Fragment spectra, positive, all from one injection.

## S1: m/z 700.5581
pk 57.0695 26 (C4H9+)
pk 59.0488 36 (C3H7O+)
pk 71.0851 100 (C5H11+)
pk 83.0851 7 (C6H11+)
pk 89.0592 12 (C4H9O2+)
pk 97.1007 8 (C7H13+)
pk 101.0955 7 (C6H13O+)
pk 113.1321 17 (C8H17+)
pk 115.0752 6 (C6H11O2+)
pk 117.0542 8 (C5H9O3+)
pk 117.0904 46 (C6H13O2+)
pk 175.1317 5 (C9H19O3+)
pk 443.3388 6
pk 679.7498 4
Best ion formula, uncertain: C36H78NO11+. Confidence 0.73. Retention time: 10.8 min.

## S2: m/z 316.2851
pk 88.0752 77 (C4H10NO+)
pk 106.0858 100 (C4H12NO2+)
pk 107.0889 5
pk 255.2314 48 (C16H31O2+ (loss of C2H7NO))
pk 256.2348 9
pk 316.2840 24 (C18H38NO3+ precursor)
[M+H]+ of C18H37NO3; probably N,N-bis(2-hydroxyethyl)tetradecanamide, CCCCCCCCCCCCCC(=O)N(CCO)CCO or a near isomer. Likely class: Fatty Acyls. Confidence 0.73. Retention time: 9.4 min.
Possible structures for C18H37NO3 [M+H]+ (probability): N,N-bis(2-hydroxyethyl)tetradecanamide, CCCCCCCCCCCCCC(=O)N(CCO)CCO, p=0.73; other, p=0.27

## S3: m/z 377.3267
pk 57.0695 33 (C4H9+)
pk 59.0488 20 (C3H7O+)
pk 69.0695 8 (C5H9+)
pk 71.0851 67 (C5H11+)
pk 83.0853 6 (C6H11+)
pk 85.1007 88 (C6H13+)
pk 87.0800 6 (C5H11O+)
pk 89.0592 100
pk 97.1008 4 (C7H13+)
pk 99.1164 7 (C7H15+)
pk 103.0748 24 (C5H11O2+)
pk 107.0697 16 (C4H11O3+)
pk 117.0906 9 (C6H13O2+)
pk 133.0855 82
pk 141.1630 6 (C10H21+)
pk 151.0960 18 (C6H15O4+)
pk 177.1119 14
pk 195.1223 51 (C8H19O5+ (loss of C13H26))
Tentatively 2-[2-[2-(2-tridecoxyethoxy)ethoxy]ethoxy]ethanol, CCCCCCCCCCCCCOCCOCCOCCOCCO or a related isomer (C21H44O5, [M+H]+). Likely class: Organooxygen compounds. Confidence 0.57. Retention time: 10.4 min.
Possible structures for C21H44O5 [M+H]+ (probability): 2-[2-[2-(2-tridecoxyethoxy)ethoxy]ethoxy]ethanol, CCCCCCCCCCCCCOCCOCCOCCOCCO, p=0.57; other, p=0.43

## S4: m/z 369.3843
pk 324.3257 100 (C21H42NO+ (loss of C2H7N))
pk 325.3289 26
pk 369.3835 97 (C23H49N2O+ precursor)
[M+H]+ of C23H48N2O; probably Stearamidopropyl dimethylamine, CCCCCCCCCCCCCCCCCC(=O)NCCCN(C)C or a near isomer. Likely class: Fatty Acyls. Confidence 0.80. Retention time: 9.5 min.
Possible structures for C23H48N2O [M+H]+ (probability): Stearamidopropyl dimethylamine, CCCCCCCCCCCCCCCCCC(=O)NCCCN(C)C, p=0.80; other, p=0.20

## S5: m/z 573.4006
pk 71.0851 30 (C5H11+)
pk 85.1007 24 (C6H13+)
pk 87.0435 10 (C4H7O2+)
pk 89.0591 100
pk 107.0697 11 (C4H11O3+)
pk 121.0643 49 (C8H9O+)
pk 131.0682 8
pk 133.0853 79
pk 147.0789 20 (C10H11O+)
pk 149.0951 15 (C10H13O+)
pk 156.1921 8
pk 163.1108 14 (C11H15O+)
pk 165.0907 30 (C10H13O2+)
pk 177.1111 13
pk 247.2047 83 (C17H27O+)
pk 282.2393 8
pk 291.2313 69 (C19H31O2+)
pk 335.1420 7
pk 424.0245 7
pk 436.9529 7
pk 449.9447 7
pk 573.3942 88 (C31H57O9+ precursor)
Tentatively CCCCCCCCCc1ccc(OCCOCCOCCOCCOCCOCCOCCOCCO)cc1 or a related isomer (C31H56O9, [M+H]+). Likely class: Phenol ethers. Confidence 0.52. Retention time: 9.9 min.
Possible structures for C31H56O9 [M+H]+ (probability): CCCCCCCCCc1ccc(OCCOCCOCCOCCOCCOCCOCCOCCO)cc1, p=0.24; CCCCCCC(C)(C)c1ccc(OCCOCCOCCOCCOCCOCCOCCOCCO)cc1, p=0.06; CCC(C)CCC(CC)c1ccc(OCCOCCOCCOCCOCCOCCOCCOCCO)cc1, p=0.03; other, p=0.67

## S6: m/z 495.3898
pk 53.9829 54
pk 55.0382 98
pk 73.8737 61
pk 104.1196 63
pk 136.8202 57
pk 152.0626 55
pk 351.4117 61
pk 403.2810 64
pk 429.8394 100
Composition C26H55O8+; not identified further. This scan alone may not settle the call. Retention time: 10.1 min.

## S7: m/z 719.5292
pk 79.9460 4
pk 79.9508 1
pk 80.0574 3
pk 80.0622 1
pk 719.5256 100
Best ion formula, uncertain: C37H76NaO11+. Another ion of the same compound would help confirm this. Retention time: 11.0 min.

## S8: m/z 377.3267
pk 57.0702 20 (C4H9+)
pk 69.0694 5 (C5H9+)
pk 71.0851 45 (C5H11+)
pk 72.0885 4
pk 85.1007 41 (C6H13+)
pk 89.0592 100
pk 90.0625 6
pk 97.1007 4 (C7H13+)
pk 107.0699 15 (C4H11O3+)
pk 133.0855 63
pk 134.0889 5
pk 151.0960 13 (C6H15O4+)
pk 177.1116 10
pk 195.1223 32 (C8H19O5+ (loss of C13H26))
Tentatively 2-[2-[2-(2-tridecoxyethoxy)ethoxy]ethoxy]ethanol, CCCCCCCCCCCCCOCCOCCOCCOCCO or a related isomer (C21H44O5, [M+H]+). Likely class: Organooxygen compounds. Confidence 0.57. Retention time: 10.2 min.
Possible structures for C21H44O5 [M+H]+ (probability): 2-[2-[2-(2-tridecoxyethoxy)ethoxy]ethoxy]ethanol, CCCCCCCCCCCCCOCCOCCOCCOCCO, p=0.57; other, p=0.43

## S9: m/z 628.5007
pk 57.0694 8 (C4H9+)
pk 71.0850 18 (C5H11+)
pk 73.0644 5 (C4H9O+)
pk 83.0849 4 (C6H11+)
pk 85.1006 21 (C6H13+)
pk 87.0434 5 (C4H7O2+)
pk 89.0591 100 (C4H9O2+)
pk 107.0699 7 (C4H11O3+)
pk 117.0903 8 (C6H13O2+)
pk 131.0699 4 (C6H11O3+)
pk 133.0853 90 (C6H13O3+)
pk 177.1112 23 (C8H17O4+)
Ion C32H70NO10+, likely [M+NH4]+ of C32H66O10; structure open. Likely class: Organooxygen compounds. Confidence 0.97. Retention time: 11.9 min.
Possible structures for C32H66O10 [M+NH4]+ (probability): CCCCCCCCCCCCCCOCCOCCOCCOCCOCCOCCOCCOCCOCCO, p=0.30; other, p=0.70

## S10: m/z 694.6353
pk 309.2778 96 (C20H37O2+)
pk 310.2809 8
pk 311.2936 100 (C20H39O2+)
Best ion formula, uncertain: C43H84NO5+. Confidence 0.59. Retention time: 12.3 min.
Possible structures for C43H84NO5 [M]+ (probability): CCCCCCCCC=CCCCCCCCC(=O)OCC[N+](C)(CCO)CCOC(=O)CCCCCCCCCCCCCCCCC, p=0.48; other, p=0.52

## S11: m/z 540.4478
pk 57.0696 7 (C4H9+)
pk 71.0852 11 (C5H11+)
pk 85.1008 12 (C6H13+)
pk 89.0592 93
pk 107.0699 9 (C4H11O3+)
pk 133.0855 100
pk 177.1116 22
pk 266.2835 7 (C18H36N+)
pk 284.2942 7 (C18H38NO+)
pk 327.2012 6 (C14H31O8+)
pk 522.5201 4
Tentatively CCCCCCCCCCCCCCOCCOCCOCCOCCOCCOCCOCCO or a related isomer (C28H58O8, [M+NH4]+). Likely class: Organooxygen compounds. Confidence 0.57. Retention time: 11.7 min.
Possible structures for C28H58O8 [M+NH4]+ (probability): CCCCCCCCCCCCCCOCCOCCOCCOCCOCCOCCOCCO, p=0.57; other, p=0.43

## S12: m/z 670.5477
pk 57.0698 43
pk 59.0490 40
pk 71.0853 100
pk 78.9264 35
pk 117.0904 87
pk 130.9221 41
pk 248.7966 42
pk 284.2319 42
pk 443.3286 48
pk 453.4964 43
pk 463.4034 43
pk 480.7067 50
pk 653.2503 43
Composition C35H76NO10+; not identified further. This scan alone may not settle the call. Retention time: 11.1 min.

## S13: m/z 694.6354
pk 71.0821 5
pk 85.8921 4
pk 119.9390 5
pk 129.0791 4
pk 131.1122 5
pk 133.9033 4
pk 156.1071 4
pk 160.8221 5
pk 186.0494 5
pk 260.8090 5
pk 309.2776 87 (C20H37O2+)
pk 311.2934 100 (C20H39O2+)
pk 337.3990 5
pk 352.1818 5
pk 375.2623 5
pk 398.8900 5
pk 413.3460 5
pk 436.9757 5
pk 506.2809 4
pk 607.5724 7
pk 627.1964 5
pk 690.7737 6
Best ion formula, uncertain: C43H84NO5+. Confidence 0.69. Retention time: 12.5 min.

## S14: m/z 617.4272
pk 59.9798 6
pk 71.0848 27 (C5H11+ (*CCCCC))
pk 85.1005 20 (C6H13+ (*CCCCCC))
pk 87.0434 19 (C4H7O2+)
pk 89.0591 100 (C4H9O2+ (*CCOCCO))
pk 121.0640 35 (C8H9O+)
pk 133.0853 74 (C6H13O3+ (*CCOCCOCCO))
pk 140.1865 5
pk 147.0797 23 (C10H11O+)
pk 149.0957 12 (C10H13O+)
pk 163.1115 8 (C11H15O+)
pk 164.1332 6
pk 165.0901 23 (C10H13O2+)
pk 177.1109 9 (C8H17O4+ (*CCOCCOCCOCCO))
pk 181.2176 6
pk 193.1193 6
pk 247.2051 77 (C17H27O+ (*CCOc1ccc(CCCCCCCCC)cc1))
pk 271.0772 5
pk 289.2487 6
pk 291.2315 65 (C19H31O2+ (*CCOCCOc1ccc(CCCCCCCCC)cc1))
pk 314.1408 6
pk 594.9696 6
[M+H]+ of C33H60O10, probably Nonoxynol-9, CCCCCCCCCc1ccc(OCCOCCOCCOCCOCCOCCOCCOCCOCCO)cc1. Likely class: Phenol ethers. Confidence 0.73. Retention time: 9.9 min.
Possible structures for C33H60O10 [M+H]+ (probability): Nonoxynol-9, CCCCCCCCCc1ccc(OCCOCCOCCOCCOCCOCCOCCOCCOCCO)cc1, p=0.73; CCC(C)CC(C)(CC)c1ccc(OCCOCCOCCOCCOCCOCCOCCOCCOCCO)cc1, p=0.04; other, p=0.23

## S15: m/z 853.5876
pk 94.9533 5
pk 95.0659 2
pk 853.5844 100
Best ion formula, uncertain: C42H86NaO15+. Another ion of the same compound would help confirm this. Retention time: 9.5 min.

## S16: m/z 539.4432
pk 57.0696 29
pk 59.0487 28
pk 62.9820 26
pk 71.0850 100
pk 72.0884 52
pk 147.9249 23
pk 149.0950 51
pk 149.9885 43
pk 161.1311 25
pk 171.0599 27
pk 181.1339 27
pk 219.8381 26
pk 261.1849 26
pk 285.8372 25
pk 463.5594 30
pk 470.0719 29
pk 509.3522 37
Best ion formula, uncertain: C29H61O8+. The selected precursor is its M+2 isotope peak. Retention time: 10.8 min.

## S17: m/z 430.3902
pk 311.2941 100 (C20H39O2+ (loss of C5H13NO2))
pk 312.2973 25
pk 430.3882 15 (C25H52NO4+ precursor)
Tentatively bis(2-hydroxyethyl)-methyl-(2-octadecanoyloxyethyl)azanium, CCCCCCCCCCCCCCCCCC(=O)OCC[N+](C)(CCO)CCO or a related isomer (C25H52NO4, [M]+). Confidence 0.62. Retention time: 9.6 min.
Possible structures (probability): bis(2-hydroxyethyl)-methyl-(2-octadecanoyloxyethyl)azanium, CCCCCCCCCCCCCCCCCC(=O)OCC[N+](C)(CCO)CCO as [M]+, p=0.62; 2-(2-prop-2-enoxyethoxy)ethyl octadecanoate, C=CCOCCOCCOC(=O)CCCCCCCCCCCCCCCCC as [M+NH4]+, p=0.04; 2-[2-[2-(methylamino)ethoxy]ethoxy]ethyl octadecanoate, CCCCCCCCCCCCCCCCCC(=O)OCCOCCOCCNC as [M+H]+, p=0.03; other, p=0.31

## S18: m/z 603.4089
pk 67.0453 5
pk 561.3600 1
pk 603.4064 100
Composition C32H59O10+; not identified further. This scan alone may not settle the call. Retention time: 9.5 min.

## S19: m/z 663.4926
pk 307.2628 8 (C20H35O2+)
pk 309.2780 100 (C20H37O2+)
pk 310.2816 22
pk 311.2936 32 (C20H39O2+)
pk 421.2656 30 (C21H38N2NaO5+)
pk 422.2681 6
pk 435.2791 10
pk 576.4587 28
pk 577.4547 9
pk 645.4730 10
Ion C36H68N2NaO7+, likely [M+Na]+ of C36H68N2O7; structure open. Likely class: Carboxylic acids and derivatives. Confidence 0.93. Retention time: 12.4 min.
Possible structures for C36H68N2O7 [M+Na]+ (probability): CC(C)CCCCCCCCCCCC(=O)OC(CCCCCCCCCCC(C)C)CC(=O)NCC(=O)NC(CO)C(=O)O, p=0.16; NAGlySer 15:0/16:0, CCCCCCCCCCCCCCC(=O)OC(CCCCCCCC)CCCCCCC(=O)NCC(=O)NC(CO)C(=O)O, p=0.05; CC(C)CCCCCCCCCCCC(CC(=O)NCC(=O)NC(CO)C(=O)O)OC(=O)CCCCCCCCCCC(C)C (in silico), p=0.05; CCCCCCCCCCCCCC(=O)OC(CCCCCCCC)CCCCCCCC(=O)NCC(=O)NC(CO)C(=O)O, p=0.05; CCCCCCCCCCCCC(=O)OC(CCCCCCCCC)CCCCCCCC(=O)NCC(=O)NC(CO)C(=O)O, p=0.04; other, p=0.65

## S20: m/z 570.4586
pk 57.0701 6 (C4H9+)
pk 71.0850 17 (C5H11+)
pk 85.1006 14 (C6H13+)
pk 87.0439 5 (C4H7O2+)
pk 89.0592 100 (C4H9O2+)
pk 97.1010 4 (C7H13+)
pk 107.0696 9 (C4H11O3+)
pk 117.0910 5 (C6H13O2+)
pk 127.1486 4 (C9H19+)
pk 133.0854 90 (C6H13O3+)
pk 151.0972 4
pk 177.1112 22 (C8H17O4+)
pk 262.2530 6 (C18H32N+)
pk 266.2843 4 (C18H36N+)
pk 280.2632 6 (C18H34NO+)
pk 298.2747 5
Tentatively CCCCCCCCCCCCCOCCOCCOCCOCCOCCOCCOCCOCCO or a related isomer (C29H60O9, [M+NH4]+). Likely class: Organooxygen compounds. Confidence 0.52. Retention time: 11.5 min.
Possible structures for C29H60O9 [M+NH4]+ (probability): CCCCCCCCCCCCCOCCOCCOCCOCCOCCOCCOCCOCCO, p=0.31; CC(C)CCCCCCCCCCOCCOCCOCCOCCOCCOCCOCCOCCO, p=0.10; other, p=0.59

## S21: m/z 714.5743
pk 57.0695 34 (C4H9+)
pk 59.0487 39 (C3H7O+)
pk 71.0851 100 (C5H11+)
pk 93.0662 5
pk 97.1006 9 (C7H13+)
pk 101.0953 10 (C6H13O+)
pk 103.0746 6 (C5H11O2+)
pk 111.1164 5 (C8H15+)
pk 113.1318 12 (C8H17+)
pk 115.0746 7 (C6H11O2+)
pk 117.0904 48 (C6H13O2+)
pk 214.0589 5
pk 272.2797 4
pk 316.8893 4
pk 487.3834 4
pk 574.1786 4
Ion C37H80NO11+, likely [M+NH4]+ of C37H76O11; structure open. Likely class: Organooxygen compounds. Confidence 0.73. Retention time: 11.0 min.

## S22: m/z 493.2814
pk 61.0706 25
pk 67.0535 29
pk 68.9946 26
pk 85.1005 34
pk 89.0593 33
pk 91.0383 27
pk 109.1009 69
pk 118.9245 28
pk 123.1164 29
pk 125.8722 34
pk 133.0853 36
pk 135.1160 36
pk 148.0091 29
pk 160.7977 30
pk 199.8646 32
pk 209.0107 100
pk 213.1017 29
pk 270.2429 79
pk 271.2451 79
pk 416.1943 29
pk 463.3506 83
Best ion formula, uncertain: C27H41O8+. This scan alone may not settle the call. Retention time: 11.6 min.

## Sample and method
Source given for the study: environmental samples
Acquired on: LTQ Orbitrap Elite
Run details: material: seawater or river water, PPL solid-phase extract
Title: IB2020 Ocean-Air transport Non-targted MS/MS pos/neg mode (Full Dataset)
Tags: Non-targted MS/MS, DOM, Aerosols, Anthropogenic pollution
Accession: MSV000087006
